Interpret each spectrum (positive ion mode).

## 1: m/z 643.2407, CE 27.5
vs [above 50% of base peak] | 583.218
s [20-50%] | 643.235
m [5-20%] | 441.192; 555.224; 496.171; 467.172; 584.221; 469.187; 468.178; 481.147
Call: Likely formula C34H34N4O9 ([M+H]+, ion C34H35N4O9+). Confidence 0.81.
Annotated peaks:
- 468.178: C24H26N3O7+
- 496.171: C25H26N3O8+
- 555.224: C31H31N4O6+ loss of C3H4O3
- 583.218: C32H31N4O7+ loss of C2H4O2
- 643.235: precursor

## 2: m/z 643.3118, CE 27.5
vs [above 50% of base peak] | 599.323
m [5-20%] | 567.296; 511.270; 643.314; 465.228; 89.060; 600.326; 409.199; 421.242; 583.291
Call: Ion formula probably C36H43N4O7+. Confidence 0.54.
Annotated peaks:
- 567.296: C34H39N4O4+ loss of C2H4O3
- 583.291: C34H39N4O5+ loss of C2H4O2
- 599.323: C35H43N4O5+ loss of CO2
- 643.314: precursor

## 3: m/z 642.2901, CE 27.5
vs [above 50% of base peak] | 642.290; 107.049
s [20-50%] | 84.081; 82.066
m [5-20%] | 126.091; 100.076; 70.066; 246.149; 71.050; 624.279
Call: Ranked ion formulas (unconfirmed): C34H44NO11+ (97% of fragment height); C27H49NO14P+ (100% of fragment height). If C34H44NO11+: fragment formulas: 624.279 C34H42NO10+, 246.149 C15H20NO2+, 126.091 C7H12NO+, 107.049 C7H7O+, 100.076 C5H10NO+, 84.081 C5H10N+, 82.066 C5H8N+, 71.050 C4H7O+, 70.066 C4H8N+.

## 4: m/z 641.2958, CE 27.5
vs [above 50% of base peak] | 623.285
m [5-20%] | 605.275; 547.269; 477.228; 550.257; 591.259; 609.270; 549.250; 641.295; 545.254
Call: Likely formula C36H40N4O7 ([M+H]+, ion C36H41N4O7+). Likely class: Tetrapyrroles and derivatives. Confidence 0.87.
Annotated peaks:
- 549.250: C33H33N4O4+ loss of C3H8O3
- 550.257: C30H36N3O7+ loss of C6H5N
- 591.259: C35H35N4O5+ loss of CH6O2
- 605.275: C36H37N4O5+ loss of 2 H2O
- 609.270: C35H37N4O6+ loss of CH4O
- 623.285: C36H39N4O6+ loss of H2O
- 641.295: precursor

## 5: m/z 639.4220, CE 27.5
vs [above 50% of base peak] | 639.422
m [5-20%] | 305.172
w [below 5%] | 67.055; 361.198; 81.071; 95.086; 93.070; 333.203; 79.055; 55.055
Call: Ion formula probably C37H60NaO7+. Confidence 0.51.
Annotated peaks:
- 55.055: C4H7+
- 67.055: C5H7+
- 79.055: C6H7+
- 81.071: C6H9+
- 93.070: C7H9+
- 95.086: C7H11+
- 305.172: C16H26NaO4+
- 333.203: C18H30NaO4+
- 361.198: C19H30NaO5+
- 639.422: precursor

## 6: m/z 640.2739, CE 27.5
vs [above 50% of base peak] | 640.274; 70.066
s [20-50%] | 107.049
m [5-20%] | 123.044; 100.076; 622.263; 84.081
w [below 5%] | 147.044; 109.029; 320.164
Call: Ranked ion formulas (unconfirmed): C34H42NO11+ (97% of fragment height). If C34H42NO11+: assigned ions: 622.263 C34H40NO10+, 320.164 C21H22NO2+, 147.044 C9H7O2+, 123.044 C7H7O2+, 109.029 C6H5O2+, 107.049 C7H7O+, 100.076 C5H10NO+, 84.081 C5H10N+, 70.066 C4H8N+.

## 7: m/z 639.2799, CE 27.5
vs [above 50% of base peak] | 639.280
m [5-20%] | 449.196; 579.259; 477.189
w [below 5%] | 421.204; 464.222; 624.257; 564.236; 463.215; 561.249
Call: Likely formula C36H38N4O7 ([M+H]+, ion C36H39N4O7+). Likely class: Tetrapyrroles and derivatives. Confidence 0.80.
Annotated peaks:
- 449.196: C27H29O6+
- 464.222: C31H30NO3+
- 477.189: C26H27N3O6+•
- 561.249: C34H33N4O4+ loss of C2H6O3
- 564.236: C33H32N4O5+•
- 579.259: C34H35N4O5+ loss of C2H4O2
- 624.257: C35H36N4O7+•
- 639.280: precursor

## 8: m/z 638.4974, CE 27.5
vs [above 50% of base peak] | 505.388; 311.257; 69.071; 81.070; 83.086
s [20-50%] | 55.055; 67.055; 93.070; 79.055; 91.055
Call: Ion formula probably C37H68NO7+.
Annotated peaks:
- 55.055: C4H7+
- 67.055: C5H7+
- 69.071: C5H9+
- 79.055: C6H7+
- 81.070: C6H9+
- 83.086: C6H11+
- 91.055: C7H7+
- 93.070: C7H9+
- 311.257: C19H35O3+
- 505.388: C31H53O5+

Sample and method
Organism listed for the study: Coriandrum sativum
Acquired on: Q Exactive
Data set: Reference metabolome of Coriandrum sativum, several tissues, redundant spectra removed
